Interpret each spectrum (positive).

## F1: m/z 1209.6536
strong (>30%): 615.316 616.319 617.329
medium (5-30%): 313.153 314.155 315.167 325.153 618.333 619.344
Best ion formula, uncertain: C66H88N8NaO12+. What was isolated is the M+2 isotope of that ion. It comes off at 167 s.

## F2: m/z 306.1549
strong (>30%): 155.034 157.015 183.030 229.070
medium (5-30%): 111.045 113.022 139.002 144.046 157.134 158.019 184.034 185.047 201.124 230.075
Best ion formula, uncertain: C13H24NO7+. Some main peaks are unassigned, so the spectrum may be mixed. It comes off at 43 s.

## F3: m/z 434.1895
strong (>30%): 169.098 [C8H13N2O2+] 201.069 434.188 [C17H32N5O4S2+ (precursor)]
medium (5-30%): 112.039 [C5H6NO2+] 127.087 [C6H11N2O+] 137.046 183.114 [C9H15N2O2+] 257.197 [C12H25N4O2+ (loss of C5H7NO2S2)] 272.143 [C12H22N3O2S+ (loss of C5H10N2O2S)] 289.171 306.132 [C12H24N3O2S2+ (loss of C5H8N2O2)] 323.156 [C12H27N4O2S2+ (loss of C5H5NO2)] 392.178 [C15H30N5O3S2+ (loss of C2H2O)] 416.178 [C17H30N5O3S2+ (loss of H2O)]
Likely formula C17H31N5O4S2 ([M+H]+, ion C17H32N5O4S2+). It comes off at 40 s.

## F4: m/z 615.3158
strong (>30%): 202.085 [C10H13NNaO2+] 313.153 [C16H22N2NaO3+] 325.152
medium (5-30%): 146.057 180.103 [C10H14NO2+] 203.087 303.172 314.155 315.168 326.156 327.166 [C14H23N4O5+] 347.126 367.158 [C14H24N4NaO6+] 615.314 [C33H44N4NaO6+ (precursor)]
[M+Na]+ of C33H44N4O6; best candidate, uncertain: Urobilinogen, CCC1=C(C)C(Cc2[nH]c(Cc3[nH]c(CC4NC(=O)C(C)=C4CC)c(C)c3CCC(=O)O)c(CCC(=O)O)c2C)NC1=O. Likely class: Tetrapyrroles and derivatives. It comes off at 168 s.
Ranked candidates for C33H44N4O6 [M+Na]+: Urobilinogen, CCC1=C(C)C(Cc2[nH]c(Cc3[nH]c(CC4NC(=O)C(C)=C4CC)c(C)c3CCC(=O)O)c(CCC(=O)O)c2C)NC1=O: 0.56 | CCC1=C(C)C(Cc2[nH]c(Cc3[nH]c(CC4NC(=O)C(CC)=C4C)c(C)c3CCC(=O)O)c(CCC(=O)O)c2C)NC1=O: 0.16 | none of these: 0.28

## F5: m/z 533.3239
strong (>30%): 126.022 [C2H8NO3S+] 208.064 [C7H14NO4S+] 337.252 355.264 [C24H35O2+ (loss of C2H14N2O5S)] 462.264 480.277 [C26H42NO5S+ (loss of 2 H2O + NH3)]
medium (5-30%): 161.132 [C12H17+] 199.148 [C15H19+] 319.242 335.236 338.254 460.248 [C23H40O7S+•] 478.260 481.278
[M+NH4]+ of C26H45NO7S; best candidate, uncertain: taurohyocholic acid, CC(CCC(=O)NCCS(=O)(=O)O)C1CCC2C3C(O)C(O)C4CC(O)CCC4(C)C3CCC12C. Likely class: Steroids and steroid derivatives. It comes off at 128 s.
Ranked candidates for C26H45NO7S [M+NH4]+: taurohyocholic acid, CC(CCC(=O)NCCS(=O)(=O)O)C1CCC2C3C(O)C(O)C4CC(O)CCC4(C)C3CCC12C: 0.66 | CC(CCC(=O)NCCS(=O)(=O)O)C1CCC2C3(O)CCC4CC(O)CCC4(C)C3CC(O)C12C: 0.05 | none of these: 0.29

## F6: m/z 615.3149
strong (>30%): 202.084 [C10H13NNaO2+] 313.152 325.151
medium (5-30%): 146.058 [C7H9NNaO+] 148.073 [C7H11NNaO+] 180.103 [C10H14NO2+] 203.088 314.156 315.168 326.154 327.167 [C14H23N4O5+] 490.229 615.313 [C33H44N4NaO6+ (precursor)]
weak (<5%): 281.165 [C18H21N2O+]
[M+Na]+ of C33H44N4O6; best candidate, uncertain: Urobilinogen, CCC1=C(C)C(Cc2[nH]c(Cc3[nH]c(CC4NC(=O)C(C)=C4CC)c(C)c3CCC(=O)O)c(CCC(=O)O)c2C)NC1=O. Likely class: Tetrapyrroles and derivatives. It comes off at 169 s.
Ranked candidates for C33H44N4O6 [M+Na]+: Urobilinogen, CCC1=C(C)C(Cc2[nH]c(Cc3[nH]c(CC4NC(=O)C(C)=C4CC)c(C)c3CCC(=O)O)c(CCC(=O)O)c2C)NC1=O: 0.56 | CCC1=C(C)C(Cc2[nH]c(Cc3[nH]c(CC4NC(=O)C(CC)=C4C)c(C)c3CCC(=O)O)c(CCC(=O)O)c2C)NC1=O: 0.16 | none of these: 0.28

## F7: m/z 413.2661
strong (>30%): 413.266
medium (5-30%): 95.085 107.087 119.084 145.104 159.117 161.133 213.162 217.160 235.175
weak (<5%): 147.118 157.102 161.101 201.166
Best ion formula, uncertain: C24H38NaO4+. It comes off at 180 s.

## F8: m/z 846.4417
strong (>30%): 119.086 [C9H11+] 135.081 [C9H11O+] 415.210
medium (5-30%): 120.088 129.054 [C6H9O3+] 135.115 147.067 281.138 [C15H21O5+] 318.300 [C18H40NO3+] 416.217 437.191 [C33H25O+]
weak (<5%): 133.066 411.255 [C26H35O4+] 438.200 [C18H32NO11+]
Best ion formula, uncertain: C48H64NO12+. Another ion of the same compound would help confirm this. It comes off at 185 s.

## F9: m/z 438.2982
strong (>30%): 266.284 [C18H36N+ (loss of C3H9O6P)]
medium (5-30%): 155.010 [C3H8O5P+] 158.090 267.288 284.296 [C18H38NO+ (loss of C3H7O5P)] 285.300 364.264 438.296 [C21H45NO6P+ (precursor)]
weak (<5%): 143.083 420.287 [C21H43NO5P+ (loss of H2O)]
Probably LPE O-16:1, C21H44NO6P, as [M+H]+. A better scan would help confirm this. It comes off at 223 s.

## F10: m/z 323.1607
strong (>30%): 120.081 [C8H10N+] 124.076 [C7H10NO+ (loss of C9H13NO4)]
medium (5-30%): 84.081 [C5H10N+] 96.081 [C6H10N+] 103.051 [C3H7N2O2+] 107.085 [C8H11+] 110.071 136.077 [C8H10NO+ (loss of C8H13NO4)] 138.091 [C8H12NO+ (loss of C8H11NO4)] 164.069 166.087 [C9H12NO2+ (loss of C7H11NO3)] 196.098 [C10H14NO3+ (loss of C6H9NO2)] 202.119 246.114 [C14H16NO3+ (loss of C2H7NO2)]
Best ion formula, uncertain: C16H23N2O5+. A better scan would help confirm this. It comes off at 114 s.

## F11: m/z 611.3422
strong (>30%): 180.102 [C10H14NO2+]
medium (5-30%): 181.106 303.169 319.165 [C17H23N2O4+] 343.165 [C19H23N2O4+]
weak (<5%): 301.153
Best ion formula, uncertain: C33H47N4O7+. It comes off at 144 s.
Ranked candidates for C33H46N4O7 [M+H]+: CCC1C(C=C2NC(Cc3[nH]c(CC4NC(=O)C(C(C)O)=C4C)c(C)c3CCC(=O)O)=C(CCC(=O)O)C2C)NC(=O)C1C: 0.06 | CC=C1C(O)NC(Cc2[nH]c(C=c3[nH]c(=C(O)C4NC(=O)C(C)C4CC)c(C)c3CCC(=O)O)c(CCC(=O)O)c2C)C1C: 0.05 | CCC1=C(C)C(Cc2[nH]c(Cc3[nH]c(CC4NC(O)C(C)C4CC)c(C)c3CCC(=O)O)c(CCC(=O)O)c2CO)=NC1=O: 0.03 | none of these: 0.86

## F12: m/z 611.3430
strong (>30%): 180.102 [C10H14NO2+]
medium (5-30%): 181.105 303.170 [C17H23N2O3+]
Likely formula C33H46N4O7 ([M+H]+, ion C33H47N4O7+). Likely class: Tetrapyrroles and derivatives. It comes off at 142 s.

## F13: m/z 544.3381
strong (>30%): 184.074 [C5H15NO4P+]
medium (5-30%): 104.106 [C5H14NO+] 185.078 483.248 484.252 542.321
weak (<5%): 146.981
Likely formula C28H50NO7P ([M+H]+, ion C28H51NO7P+). Likely class: Glycerophospholipids. A better scan would help confirm this. It comes off at 202 s.

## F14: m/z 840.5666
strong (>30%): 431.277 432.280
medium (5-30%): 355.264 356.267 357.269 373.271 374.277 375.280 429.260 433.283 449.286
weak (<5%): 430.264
Ion formula C48H80NaO10+; adduct and structure open. What was isolated is the M+1 isotope of that ion. It comes off at 160 s.

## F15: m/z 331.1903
strong (>30%): 147.081 [C10H11O+ (loss of C10H16O3)] 161.097 [C11H13O+ (loss of C9H14O3)]
medium (5-30%): 105.069 [C8H9+] 157.101 [C12H13+ (loss of C8H14O4)] 159.116 [C12H15+ (loss of C8H12O4)] 171.114 173.134 183.118 [C14H15+ (loss of C6H12O4)] 195.117 [C15H15+ (loss of C5H12O4)] 209.133 [C16H17+ (loss of C4H10O4)] 211.114 213.130 267.176 [C19H23O+ (loss of CH2O2 + H2O)] 269.184
Likely formula C20H26O4 ([M+H]+, ion C20H27O4+). It comes off at 133 s.
Ranked candidates for C20H26O4 [M+H]+: CC=C(C)C(=O)OC1c2c(C)coc2CC2C(=O)CCC(C)C21C: 0.10 | none of these: 0.90

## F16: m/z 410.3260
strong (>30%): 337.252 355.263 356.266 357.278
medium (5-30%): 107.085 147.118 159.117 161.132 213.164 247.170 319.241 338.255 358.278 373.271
Ion formula C24H44NO4+; adduct and structure open. Some main peaks are unassigned, so the spectrum may be mixed. It comes off at 196 s.

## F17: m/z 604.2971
strong (>30%): 136.076 [C8H10NO+] 169.134 [C9H17N2O+] 197.128 [C10H17N2O2+] 227.103 [C10H15N2O4+] 233.129 [C13H17N2O2+] 261.124 [C14H17N2O3+] 326.170 [C15H24N3O5+] 360.193 [C19H26N3O4+] 441.233 [C20H33N4O7+ (loss of C9H9NO2)] 489.233 [C24H33N4O7+ (loss of C5H9NO2)] 604.297 [C29H42N5O9+ (precursor)]
medium (5-30%): 116.070 [C5H10NO2+] 201.124 [C9H17N2O3+] 342.181 [C19H24N3O3+]
Likely beta-casochemotide-1, CC(C)C(NC(=O)C1CCCN1C(=O)C(N)Cc1ccc(O)cc1)C(=O)NC(CCC(=O)O)C(=O)N1CCCC1C(=O)O or a close isomer (C29H41N5O9, [M+H]+). Likely class: Polypeptides. It comes off at 111 s.
Ranked candidates for C29H41N5O9 [M+H]+: beta-casochemotide-1, CC(C)C(NC(=O)C1CCCN1C(=O)C(N)Cc1ccc(O)cc1)C(=O)NC(CCC(=O)O)C(=O)N1CCCC1C(=O)O: 0.72 | none of these: 0.28

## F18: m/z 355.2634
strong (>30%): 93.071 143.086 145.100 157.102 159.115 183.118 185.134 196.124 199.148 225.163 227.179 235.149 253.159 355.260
By mass alone: 157.102 C12H13+, 143.086 C11H11+. It comes off at 149 s.

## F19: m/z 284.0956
strong (>30%): 192.085 [C11H14NS+ (loss of C2H4O4)] 220.080 [C12H14NOS+ (loss of CH2O2 + H2O)] 266.084 [C13H16NO3S+ (loss of H2O)] 284.095 [C13H18NO4S+ (precursor)]
medium (5-30%): 116.071 [C5H10NO2+ (loss of C8H8O2S)] 143.119 174.090 178.069 [C10H12NS+ (loss of C3H6O4)] 187.100 [C12H13NO+•] 205.057 221.083 222.078 [C11H12NO4+ (loss of C2H6S)] 238.088 267.089
Likely formula C13H17NO4S ([M+H]+, ion C13H18NO4S+). It comes off at 105 s.

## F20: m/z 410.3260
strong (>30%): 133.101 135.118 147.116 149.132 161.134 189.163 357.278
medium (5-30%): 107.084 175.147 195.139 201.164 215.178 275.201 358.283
Ion formula C24H44NO4+; adduct and structure open. A better scan would help confirm this. It comes off at 190 s.

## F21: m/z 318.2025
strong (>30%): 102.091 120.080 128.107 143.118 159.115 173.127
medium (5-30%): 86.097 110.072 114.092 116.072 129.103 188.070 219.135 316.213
Best ion formula, uncertain: C14H28N3O5+. A better scan would help confirm this. It comes off at 109 s.

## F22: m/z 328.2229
strong (>30%): 86.095 120.080 [C8H10N+] 215.139 [C10H19N2O3+ (loss of C6H11NO)] 229.154 [C11H21N2O3+ (loss of C5H9NO)] 265.159
medium (5-30%): 103.056 147.113 [C6H15N2O2+ (loss of C10H15NO2)] 169.098 [C8H13N2O2+ (loss of C8H17NO2)] 183.114 [C9H15N2O2+ (loss of C7H15NO2)] 183.148 185.166 [C10H21N2O+ (loss of C6H9NO3)] 193.101 205.097 207.115
Best ion formula, uncertain: C16H30N3O4+. It comes off at 109 s.
Ranked candidates for C16H29N3O4 [M+H]+: CCC(C)C(NC(=O)C1CCCN1C(=O)C(N)C(C)C)C(=O)O: 0.08 | Diprotin B, CC(C)CC(NC(=O)C1CCCN1C(=O)C(N)C(C)C)C(=O)O: 0.07 | Ile-Pro-Val, CCC(C)C(N)C(=O)N1CCCC1C(=O)NC(C(=O)O)C(C)C: 0.04 | none of these: 0.81

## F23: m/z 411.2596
strong (>30%): 213.123 [C10H17N2O3+ (loss of C10H18N2O2)]
medium (5-30%): 116.069 120.081 [C8H10N+] 136.075 171.150 [C9H19N2O+] 197.130 [C10H17N2O2+] 199.144 [C10H19N2O2+] 201.125 214.127
weak (<5%): 129.104 217.083 [C8H13N2O5+ (loss of C12H22N2)] 229.157 244.133
[M+H]+ of C20H34N4O5; a weak lead is CC(C)C(N)C(=O)NC(C(=O)N1CCCC1C(=O)N1CCCC1C(=O)O)C(C)C or something close to it. Likely class: Polypeptides. It comes off at 100 s.
Ranked candidates for C20H34N4O5 [M+H]+: CC(C)C(N)C(=O)NC(C(=O)N1CCCC1C(=O)N1CCCC1C(=O)O)C(C)C: 0.59 | none of these: 0.41

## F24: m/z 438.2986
strong (>30%): 266.284 [C18H36N+ (loss of C3H9O6P)]
medium (5-30%): 95.089 155.012 267.286 284.295 [C18H38NO+ (loss of C3H7O5P)] 421.199
weak (<5%): 97.101 [C7H13+] 110.075 156.073 163.145 166.094 171.035 268.288 285.296
A weak lead: LPE O-16:1, C21H44NO6P, [M+H]+. It comes off at 226 s.

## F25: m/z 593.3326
strong (>30%): 180.102 [C10H14NO2+]
medium (5-30%): 181.106 303.170 [C17H23N2O3+] 468.247
weak (<5%): 124.076 [C7H10NO+] 344.173
[M+H]+ of C33H44N4O6; best candidate, uncertain: Urobilinogen, CCC1=C(C)C(Cc2[nH]c(Cc3[nH]c(CC4NC(=O)C(C)=C4CC)c(C)c3CCC(=O)O)c(CCC(=O)O)c2C)NC1=O. Likely class: Tetrapyrroles and derivatives. It comes off at 158 s.
Ranked candidates for C33H44N4O6 [M+H]+: Urobilinogen, CCC1=C(C)C(Cc2[nH]c(Cc3[nH]c(CC4NC(=O)C(C)=C4CC)c(C)c3CCC(=O)O)c(CCC(=O)O)c2C)NC1=O: 0.65 | CCC1=C(C)C(Cc2[nH]c(Cc3[nH]c(CC4NC(=O)C(CC)=C4C)c(C)c3CCC(=O)O)c(CCC(=O)O)c2C)NC1=O: 0.06 | none of these: 0.29

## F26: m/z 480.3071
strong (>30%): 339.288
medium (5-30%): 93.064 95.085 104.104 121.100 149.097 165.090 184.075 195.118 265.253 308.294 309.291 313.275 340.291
Ion formula C23H47NO7P+; adduct and structure open. It comes off at 223 s.

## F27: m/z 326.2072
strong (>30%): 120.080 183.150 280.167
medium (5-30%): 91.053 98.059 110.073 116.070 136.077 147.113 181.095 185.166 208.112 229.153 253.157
Neutral losses: C2H6O to 280.167. By mass alone: 147.113 C6H15N2O2+, 136.077 C8H10NO+, 120.080 C8H10N+, 116.070 C5H10NO2+. Often a marker: 136.077 (tyrosine immonium), 120.080 (phenylalanine immonium); isomers are possible. Tentative formulas, best first: C16H28N3O4+, score 0.25. It comes off at 106 s.

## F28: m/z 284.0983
strong (>30%): 152.057 [C5H6N5O+ (loss of C5H8O4)]
medium (5-30%): 80.971 110.018 110.072 [C5H8N3+ (loss of C5H6N2O5)] 128.048 129.112 135.029 [C4H7O5+ (loss of C6H7N5)] 153.041 [C5H5N4O2+ (loss of C5H9NO3)] 154.032 157.056 172.073 [C6H10N3O3+ (loss of C4H4N2O2)] 188.110
weak (<5%): 141.094 203.092
Likely formula C10H13N5O5 ([M+H]+, ion C10H14N5O5+). It comes off at 35 s.
Ranked candidates for C10H13N5O5 [M+H]+: Guanosine, Nc1nc2c(ncn2C2OC(CO)C(O)C2O)c(=O)[nH]1: 0.28 | Crotonoside, Nc1nc(O)nc2c1ncn2C1OC(CO)C(O)C1O: 0.04 | none of these: 0.68

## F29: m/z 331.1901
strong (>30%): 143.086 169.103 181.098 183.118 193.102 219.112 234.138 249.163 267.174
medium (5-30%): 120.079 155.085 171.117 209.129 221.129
Neutral losses: CH2O2 + H2O to 267.174. By mass alone: 171.117 C13H15+, 143.086 C11H11+. It comes off at 120 s.

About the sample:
Organism or sample type: Mus musculus
MS platform: impact
Genotype: ApoE knockout
Material: feces
Title: ApoE-Knockout Mice Hypoxia Antibiotics
Repository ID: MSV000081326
